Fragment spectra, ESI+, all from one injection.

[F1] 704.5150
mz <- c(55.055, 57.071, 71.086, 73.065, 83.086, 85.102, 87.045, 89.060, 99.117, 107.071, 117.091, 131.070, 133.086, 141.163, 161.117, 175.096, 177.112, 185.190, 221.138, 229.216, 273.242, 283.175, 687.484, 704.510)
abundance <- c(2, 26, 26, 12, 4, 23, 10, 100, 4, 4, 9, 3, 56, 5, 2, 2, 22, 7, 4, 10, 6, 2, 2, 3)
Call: [M+NH4]+ of C34H70O13; a weak lead is CCCCCCCCCCOCCOCCOCCOCCOCCOCCOCCOCCOCCOCCOCCOCCO or something close to it. Estimated probability 0.52. Energy setting: 27.5.
Structure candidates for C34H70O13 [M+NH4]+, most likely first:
  0.52 CCCCCCCCCCOCCOCCOCCOCCOCCOCCOCCOCCOCCOCCOCCOCCO
  0.48 none of these
Peaks:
  m/z 57.071 C4H9+
  m/z 71.086 C5H11+
  m/z 73.065 C4H9O+
  m/z 85.102 C6H13+
  m/z 87.045 C4H7O2+
  m/z 89.060 C4H9O2+
  m/z 117.091 C6H13O2+
  m/z 133.086 C6H13O3+
  m/z 141.163 C10H21+
  m/z 177.112 C8H17O4+
  m/z 185.190 C12H25O+
  m/z 221.138 C10H21O5+
  m/z 229.216 C14H29O2+
  m/z 273.242 C16H33O3+
  m/z 704.510 C34H74NO13+ (precursor)

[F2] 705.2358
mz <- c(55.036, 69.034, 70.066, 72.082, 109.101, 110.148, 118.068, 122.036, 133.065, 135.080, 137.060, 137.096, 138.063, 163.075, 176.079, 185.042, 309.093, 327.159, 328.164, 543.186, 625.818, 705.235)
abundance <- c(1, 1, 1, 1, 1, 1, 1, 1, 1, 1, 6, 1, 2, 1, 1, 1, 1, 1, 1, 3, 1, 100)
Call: Mass differences fit C6H10O5 to 543.186. Fragments with one fitting formula: 109.101 C8H13+, 70.066 C4H8N+, 69.034 C4H5O+. Often a marker: 70.066 (proline immonium); isomers are possible. No confident formula. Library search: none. Energy setting: 27.5.

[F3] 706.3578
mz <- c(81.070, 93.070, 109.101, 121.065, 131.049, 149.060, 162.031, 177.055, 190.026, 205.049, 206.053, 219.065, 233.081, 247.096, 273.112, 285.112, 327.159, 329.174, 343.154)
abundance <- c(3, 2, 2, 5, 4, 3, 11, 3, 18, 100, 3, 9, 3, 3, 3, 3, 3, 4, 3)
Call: Fragments with one fitting formula: 121.065 C8H9O+. Candidate ion formulas, none certain: C40H52NO10+ 0.40. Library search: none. Energy setting: 27.5.

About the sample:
Organism listed for the study: Clematis chinensis
Mass spectrometer: Q Exactive
Study: Reference metabolome of Clematis chinensis, several tissues, redundant spectra removed
